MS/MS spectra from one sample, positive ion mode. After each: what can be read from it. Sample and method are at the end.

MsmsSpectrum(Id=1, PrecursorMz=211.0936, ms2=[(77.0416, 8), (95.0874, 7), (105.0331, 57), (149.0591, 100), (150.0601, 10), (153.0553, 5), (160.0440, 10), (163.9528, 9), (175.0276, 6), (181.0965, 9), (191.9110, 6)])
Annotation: Best ion formula, uncertain: C9H16NaO4+. This spectrum alone may not be enough to confirm it. Observed at 213 s.

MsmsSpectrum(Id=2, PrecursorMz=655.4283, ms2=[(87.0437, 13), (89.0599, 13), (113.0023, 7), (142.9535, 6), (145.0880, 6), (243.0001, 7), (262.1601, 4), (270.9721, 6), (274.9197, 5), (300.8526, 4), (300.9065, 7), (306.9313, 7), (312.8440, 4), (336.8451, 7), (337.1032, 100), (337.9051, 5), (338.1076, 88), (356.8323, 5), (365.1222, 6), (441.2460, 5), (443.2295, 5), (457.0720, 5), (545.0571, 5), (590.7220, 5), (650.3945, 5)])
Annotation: By mass alone: 89.0599 C4H9O2+, 87.0437 C4H7O2+. Observed at 368 s.

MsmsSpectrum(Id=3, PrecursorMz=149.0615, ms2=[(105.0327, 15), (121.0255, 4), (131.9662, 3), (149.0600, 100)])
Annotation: Ion C9H9O2+, likely [M+H]+ of C9H8O2; structure open. Observed at 414 s.
Peak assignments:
  105.0327 = C7H5O+
  149.0600 = C9H9O2+ precursor

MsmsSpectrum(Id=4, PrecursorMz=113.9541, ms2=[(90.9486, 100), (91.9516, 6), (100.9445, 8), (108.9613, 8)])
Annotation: Reads as inorganic or metal-containing ion. This scan alone may not settle the call. Observed at 704 s.

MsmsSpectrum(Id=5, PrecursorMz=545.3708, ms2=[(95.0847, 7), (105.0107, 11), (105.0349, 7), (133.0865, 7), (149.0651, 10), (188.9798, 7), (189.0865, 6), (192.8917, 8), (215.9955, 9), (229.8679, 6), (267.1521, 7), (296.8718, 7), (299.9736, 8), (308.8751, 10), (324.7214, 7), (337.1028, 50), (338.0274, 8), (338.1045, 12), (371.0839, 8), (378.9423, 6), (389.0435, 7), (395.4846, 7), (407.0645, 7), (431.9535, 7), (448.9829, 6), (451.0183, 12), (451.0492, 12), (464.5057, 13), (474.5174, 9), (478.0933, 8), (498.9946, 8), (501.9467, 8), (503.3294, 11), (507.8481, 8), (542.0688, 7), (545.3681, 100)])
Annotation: By mass alone: 133.0865 C6H13O3+, 95.0847 C7H11+. Observed at 334 s.

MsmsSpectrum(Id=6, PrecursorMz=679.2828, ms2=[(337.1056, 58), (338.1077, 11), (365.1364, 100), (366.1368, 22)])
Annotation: Candidate ion formulas, none certain: C34H44N2NaO11+ (score 0.11, explains 72%). Observed at 246 s.

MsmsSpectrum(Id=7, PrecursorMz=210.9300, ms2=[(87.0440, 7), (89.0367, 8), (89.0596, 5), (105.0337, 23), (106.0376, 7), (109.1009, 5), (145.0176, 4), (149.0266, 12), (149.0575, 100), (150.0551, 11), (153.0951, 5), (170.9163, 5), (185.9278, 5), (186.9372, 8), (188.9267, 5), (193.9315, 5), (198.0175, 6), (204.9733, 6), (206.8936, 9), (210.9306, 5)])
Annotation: Unassigned. Observed at 691 s.

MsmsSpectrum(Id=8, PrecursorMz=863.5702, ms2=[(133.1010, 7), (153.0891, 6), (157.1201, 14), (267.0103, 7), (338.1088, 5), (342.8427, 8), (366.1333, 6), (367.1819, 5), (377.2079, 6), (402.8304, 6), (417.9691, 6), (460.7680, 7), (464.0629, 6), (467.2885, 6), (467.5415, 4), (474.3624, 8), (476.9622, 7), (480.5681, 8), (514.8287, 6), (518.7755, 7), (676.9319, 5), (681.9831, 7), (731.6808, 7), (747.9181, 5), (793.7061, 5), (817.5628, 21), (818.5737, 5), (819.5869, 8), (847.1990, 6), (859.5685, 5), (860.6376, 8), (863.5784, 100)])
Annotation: Mass differences fit CH2O2 to 817.5628. By mass alone: 133.1010 C10H13+. Observed at 446 s.

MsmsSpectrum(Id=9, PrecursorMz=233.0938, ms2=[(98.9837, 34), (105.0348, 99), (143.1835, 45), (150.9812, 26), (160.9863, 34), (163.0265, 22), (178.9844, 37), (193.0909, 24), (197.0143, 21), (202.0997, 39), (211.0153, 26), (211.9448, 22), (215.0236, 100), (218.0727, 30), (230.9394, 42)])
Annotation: Best ion formula, uncertain: C12H18KO2+. Another ion of the same compound would help confirm this. Observed at 245 s.

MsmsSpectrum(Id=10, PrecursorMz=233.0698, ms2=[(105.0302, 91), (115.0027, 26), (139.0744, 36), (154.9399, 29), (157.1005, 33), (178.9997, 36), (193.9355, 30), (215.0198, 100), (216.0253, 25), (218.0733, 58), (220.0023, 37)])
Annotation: Unassigned. Observed at 159 s.

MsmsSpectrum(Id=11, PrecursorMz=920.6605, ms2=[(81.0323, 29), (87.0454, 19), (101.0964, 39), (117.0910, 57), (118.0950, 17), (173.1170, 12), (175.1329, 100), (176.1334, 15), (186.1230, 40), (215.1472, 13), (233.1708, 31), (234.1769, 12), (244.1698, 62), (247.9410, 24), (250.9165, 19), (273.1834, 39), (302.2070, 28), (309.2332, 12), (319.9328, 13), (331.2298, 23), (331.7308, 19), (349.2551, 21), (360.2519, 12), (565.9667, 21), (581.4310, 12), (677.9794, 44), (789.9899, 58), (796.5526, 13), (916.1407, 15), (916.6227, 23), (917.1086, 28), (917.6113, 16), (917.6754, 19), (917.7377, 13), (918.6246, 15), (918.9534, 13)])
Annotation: By mass alone: 117.0910 C6H13O2+, 101.0964 C6H13O+. Observed at 573 s.

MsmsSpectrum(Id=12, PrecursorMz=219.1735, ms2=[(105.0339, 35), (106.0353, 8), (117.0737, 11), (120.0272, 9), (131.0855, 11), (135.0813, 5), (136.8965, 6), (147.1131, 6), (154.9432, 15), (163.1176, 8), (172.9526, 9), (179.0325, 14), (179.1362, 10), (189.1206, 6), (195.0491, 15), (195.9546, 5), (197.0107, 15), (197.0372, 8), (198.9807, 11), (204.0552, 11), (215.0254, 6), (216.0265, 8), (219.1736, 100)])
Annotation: Best ion formula, uncertain: C15H23O+. This scan alone may not settle the call. Observed at 360 s.

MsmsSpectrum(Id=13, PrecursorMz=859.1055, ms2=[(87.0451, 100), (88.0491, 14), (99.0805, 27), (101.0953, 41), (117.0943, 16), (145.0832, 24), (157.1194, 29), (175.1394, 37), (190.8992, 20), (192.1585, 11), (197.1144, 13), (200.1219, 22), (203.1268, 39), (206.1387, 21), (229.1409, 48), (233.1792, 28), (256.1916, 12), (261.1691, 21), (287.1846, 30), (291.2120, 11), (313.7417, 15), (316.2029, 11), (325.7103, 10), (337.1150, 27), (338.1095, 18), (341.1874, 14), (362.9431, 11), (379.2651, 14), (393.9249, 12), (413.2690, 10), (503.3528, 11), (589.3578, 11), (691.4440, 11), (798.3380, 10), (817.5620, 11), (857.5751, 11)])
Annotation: By mass alone: 99.0805 C6H11O+. Observed at 563 s.

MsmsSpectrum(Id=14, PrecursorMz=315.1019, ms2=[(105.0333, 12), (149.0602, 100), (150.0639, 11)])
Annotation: Unassigned. Observed at 309 s.

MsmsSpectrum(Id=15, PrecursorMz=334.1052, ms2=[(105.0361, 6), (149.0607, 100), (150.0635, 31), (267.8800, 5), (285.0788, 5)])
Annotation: Best ion formula, uncertain: C18H17NNaO4+. Another ion of the same compound would help confirm this. Observed at 138 s.

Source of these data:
Mass spectrometer: maXis
Sample: run type: blank
Project: Danone fermentation study
